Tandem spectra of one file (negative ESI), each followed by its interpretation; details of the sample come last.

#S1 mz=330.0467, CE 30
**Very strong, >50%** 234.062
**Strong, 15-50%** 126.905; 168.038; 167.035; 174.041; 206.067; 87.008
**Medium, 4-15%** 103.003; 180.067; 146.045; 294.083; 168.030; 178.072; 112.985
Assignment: No annotation. The spectrum may be mixed. Retention 0.6 min.

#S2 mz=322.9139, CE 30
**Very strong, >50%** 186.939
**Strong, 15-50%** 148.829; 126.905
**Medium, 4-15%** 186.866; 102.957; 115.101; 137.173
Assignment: Likely inorganic or metal-containing ion. The spectrum may be mixed. Retention 0.5 min.

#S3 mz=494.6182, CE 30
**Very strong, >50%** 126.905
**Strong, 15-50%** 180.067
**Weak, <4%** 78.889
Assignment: Likely inorganic or metal-containing ion. Retention 0.6 min.

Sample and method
Organism: Helicoverpa armigera
Acquired on: Thermo Fusion Tribrid Orbitrap
Preparation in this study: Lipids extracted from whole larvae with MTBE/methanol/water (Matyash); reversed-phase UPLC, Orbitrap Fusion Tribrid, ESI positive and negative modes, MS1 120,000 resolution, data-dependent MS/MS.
Time: mid response (12-24 h)
Material: whole larvae
Treatment: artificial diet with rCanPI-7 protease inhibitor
Method: negative mode
Medium: artificial diet
Project: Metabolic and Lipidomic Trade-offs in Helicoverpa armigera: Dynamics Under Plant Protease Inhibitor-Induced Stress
